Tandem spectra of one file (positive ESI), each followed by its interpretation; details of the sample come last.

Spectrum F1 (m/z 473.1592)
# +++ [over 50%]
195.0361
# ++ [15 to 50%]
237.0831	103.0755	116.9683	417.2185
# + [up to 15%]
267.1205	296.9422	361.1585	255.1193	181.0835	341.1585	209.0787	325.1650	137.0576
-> Low-mass fragments fit 103.0755 C5H11O2+. tR 5327 s.

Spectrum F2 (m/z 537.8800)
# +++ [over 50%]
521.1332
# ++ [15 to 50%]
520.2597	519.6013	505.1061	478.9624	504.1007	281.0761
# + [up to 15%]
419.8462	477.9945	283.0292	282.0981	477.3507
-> Likely inorganic or metal-containing ion. This scan alone may not settle the call. Estimated probability 0.78. tR 5262 s.

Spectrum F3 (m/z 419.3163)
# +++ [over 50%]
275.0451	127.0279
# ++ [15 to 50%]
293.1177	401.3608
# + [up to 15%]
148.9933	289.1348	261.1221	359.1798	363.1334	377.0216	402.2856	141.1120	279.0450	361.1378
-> Ion formula probably C26H43O4+. This scan alone may not settle the call. Much of the strong signal is not assigned to this ion. tR 5248 s.

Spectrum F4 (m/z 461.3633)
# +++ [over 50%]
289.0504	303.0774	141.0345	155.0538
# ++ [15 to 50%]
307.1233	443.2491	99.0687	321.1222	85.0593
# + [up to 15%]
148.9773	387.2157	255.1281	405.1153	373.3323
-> Ion formula probably C29H49O4+. This scan alone may not settle the call. Much of the strong signal is not assigned to this ion. tR 5327 s.

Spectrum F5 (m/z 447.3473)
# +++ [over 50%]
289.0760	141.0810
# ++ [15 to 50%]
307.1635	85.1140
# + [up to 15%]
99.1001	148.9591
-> Ion formula probably C28H47O4+. This scan alone may not settle the call. Much of the strong signal is not assigned to this ion. tR 5326 s.

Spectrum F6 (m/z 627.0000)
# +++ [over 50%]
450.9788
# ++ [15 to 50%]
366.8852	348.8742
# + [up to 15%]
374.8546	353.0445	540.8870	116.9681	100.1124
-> Likely inorganic or metal-containing ion. Estimated probability 0.80. tR 5242 s.

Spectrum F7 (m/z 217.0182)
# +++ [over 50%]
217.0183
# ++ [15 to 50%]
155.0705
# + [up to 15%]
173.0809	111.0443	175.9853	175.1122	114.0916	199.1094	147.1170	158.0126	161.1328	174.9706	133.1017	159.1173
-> Low-mass fragments fit 111.0443 C6H7O2+. tR 5249 s.

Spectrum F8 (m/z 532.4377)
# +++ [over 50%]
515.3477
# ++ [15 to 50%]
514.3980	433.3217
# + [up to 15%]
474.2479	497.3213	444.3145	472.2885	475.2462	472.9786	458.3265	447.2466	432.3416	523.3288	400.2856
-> Ion formula probably C33H58NO4+. This scan alone may not settle the call. tR 5214 s.

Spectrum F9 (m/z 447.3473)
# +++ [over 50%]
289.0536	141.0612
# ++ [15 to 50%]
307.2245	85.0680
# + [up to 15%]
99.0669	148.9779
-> Ion formula probably C28H47O4+. This scan alone may not settle the call. Much of the strong signal is not assigned to this ion. tR 5263 s.

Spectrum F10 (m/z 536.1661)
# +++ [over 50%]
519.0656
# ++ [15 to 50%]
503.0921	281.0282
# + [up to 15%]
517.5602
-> Likely siloxane background ion. This scan alone may not settle the call. Estimated probability 0.93. tR 5283 s.

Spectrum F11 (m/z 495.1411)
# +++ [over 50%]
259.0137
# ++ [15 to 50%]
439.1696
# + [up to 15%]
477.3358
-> Candidate ion formulas, none certain: C20H28N2NaO9S+, score 0.26. tR 5227 s.

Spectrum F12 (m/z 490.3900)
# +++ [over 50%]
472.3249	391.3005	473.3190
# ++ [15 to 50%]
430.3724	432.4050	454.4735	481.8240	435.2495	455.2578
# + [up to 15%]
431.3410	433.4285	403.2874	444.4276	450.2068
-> Ion formula probably C30H52NO4+. tR 5253 s.

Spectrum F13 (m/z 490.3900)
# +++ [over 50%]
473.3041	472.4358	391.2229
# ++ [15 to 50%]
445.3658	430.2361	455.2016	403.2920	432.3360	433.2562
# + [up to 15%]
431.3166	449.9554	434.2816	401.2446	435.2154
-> Ion formula probably C30H52NO4+. Much of the strong signal is not assigned to this ion. tR 5321 s.

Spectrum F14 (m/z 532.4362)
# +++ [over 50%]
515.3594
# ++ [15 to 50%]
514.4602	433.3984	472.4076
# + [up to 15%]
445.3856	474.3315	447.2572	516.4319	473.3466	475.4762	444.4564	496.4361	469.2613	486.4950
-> Ion formula probably C33H58NO4+. Much of the strong signal is not assigned to this ion. tR 5307 s.

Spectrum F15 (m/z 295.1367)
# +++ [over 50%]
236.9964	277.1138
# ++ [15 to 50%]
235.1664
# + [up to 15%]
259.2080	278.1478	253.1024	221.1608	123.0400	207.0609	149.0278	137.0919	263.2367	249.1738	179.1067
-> Likely siloxane background ion. This scan alone may not settle the call. Estimated probability 0.93. tR 5270 s.

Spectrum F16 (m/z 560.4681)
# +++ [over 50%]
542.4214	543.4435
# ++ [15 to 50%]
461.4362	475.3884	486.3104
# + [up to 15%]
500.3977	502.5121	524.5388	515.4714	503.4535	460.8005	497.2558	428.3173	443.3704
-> Ion formula probably C35H62NO4+. tR 5268 s.

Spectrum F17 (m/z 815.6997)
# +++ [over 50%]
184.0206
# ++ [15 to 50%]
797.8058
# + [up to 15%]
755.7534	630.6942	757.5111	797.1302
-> Ion formula probably C47H96N2O6P+. Much of the strong signal is not assigned to this ion. tR 5302 s.

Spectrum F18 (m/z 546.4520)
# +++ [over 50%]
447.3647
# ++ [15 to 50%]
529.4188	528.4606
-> Ion formula probably C34H60NO4+. This scan alone may not settle the call. Estimated probability 0.79. tR 5215 s.
Annotated peaks: 447.3647 = C32H47O+ loss of C2H13NO3

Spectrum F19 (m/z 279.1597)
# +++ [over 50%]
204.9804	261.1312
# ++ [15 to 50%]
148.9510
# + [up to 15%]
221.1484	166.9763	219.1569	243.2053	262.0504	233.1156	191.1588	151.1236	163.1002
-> Composition C16H23O4+; not identified further. This scan alone may not settle the call. Much of the strong signal is not assigned to this ion. tR 5240 s.

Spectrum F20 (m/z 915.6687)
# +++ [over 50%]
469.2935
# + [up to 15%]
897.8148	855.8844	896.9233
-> Ion formula probably C56H92NaO8+. Estimated probability 0.56. tR 5303 s.
Annotated peaks: 469.2935 = C27H42NaO5+

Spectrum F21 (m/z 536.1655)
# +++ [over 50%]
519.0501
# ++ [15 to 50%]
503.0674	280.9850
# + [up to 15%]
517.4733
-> Likely siloxane background ion. This scan alone may not settle the call. Estimated probability 0.93. tR 5219 s.

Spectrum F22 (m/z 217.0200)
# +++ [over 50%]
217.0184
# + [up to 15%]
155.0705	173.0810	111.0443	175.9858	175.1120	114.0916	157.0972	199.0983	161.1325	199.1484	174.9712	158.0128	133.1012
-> No annotation. tR 5312 s.

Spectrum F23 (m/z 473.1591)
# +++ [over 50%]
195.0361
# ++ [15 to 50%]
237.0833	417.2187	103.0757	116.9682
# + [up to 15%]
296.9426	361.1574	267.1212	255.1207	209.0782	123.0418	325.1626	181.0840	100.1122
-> Low-mass fragments fit 103.0757 C5H11O2+, 100.1122 C6H14N+. tR 5264 s.

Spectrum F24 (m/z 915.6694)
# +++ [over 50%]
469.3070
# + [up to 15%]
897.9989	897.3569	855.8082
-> Ion formula probably C56H92NaO8+. Estimated probability 0.56. tR 5242 s.
Annotated peaks: 469.3070 = C31H42NaO2+

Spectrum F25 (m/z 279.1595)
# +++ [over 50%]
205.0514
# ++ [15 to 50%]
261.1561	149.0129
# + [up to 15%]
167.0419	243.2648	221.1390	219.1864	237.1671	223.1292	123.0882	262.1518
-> Composition C16H23O4+; not identified further. This scan alone may not settle the call. Much of the strong signal is not assigned to this ion. tR 5306 s.

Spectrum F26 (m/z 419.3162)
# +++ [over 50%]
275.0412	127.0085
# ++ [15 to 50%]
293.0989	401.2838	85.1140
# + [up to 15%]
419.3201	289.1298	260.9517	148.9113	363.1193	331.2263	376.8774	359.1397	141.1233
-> Composition C26H43O4+; not identified further. This scan alone may not settle the call. Much of the strong signal is not assigned to this ion. tR 5310 s.

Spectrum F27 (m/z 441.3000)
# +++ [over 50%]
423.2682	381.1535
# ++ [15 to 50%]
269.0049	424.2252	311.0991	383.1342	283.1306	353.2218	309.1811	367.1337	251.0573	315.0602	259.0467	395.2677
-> Ion formula probably C26H42NaO4+. This scan alone may not settle the call. tR 5322 s.

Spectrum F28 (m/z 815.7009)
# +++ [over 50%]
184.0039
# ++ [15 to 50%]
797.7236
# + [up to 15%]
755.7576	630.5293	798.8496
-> Ion formula probably C47H96N2O6P+. tR 5239 s.

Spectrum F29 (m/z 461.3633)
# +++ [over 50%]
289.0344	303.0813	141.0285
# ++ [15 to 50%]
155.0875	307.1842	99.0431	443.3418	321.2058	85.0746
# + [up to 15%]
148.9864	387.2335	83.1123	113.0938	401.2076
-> Ion formula probably C29H49O4+. This scan alone may not settle the call. Much of the strong signal is not assigned to this ion. tR 5264 s.

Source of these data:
Organism or sample type: Mus musculus
Acquired on: LTQ Orbitrap Velos
Sample: method: lipidomics LC-MS/MS positive mode, LTQ Orbitrap Velos; time: 2 days; material: lung
Data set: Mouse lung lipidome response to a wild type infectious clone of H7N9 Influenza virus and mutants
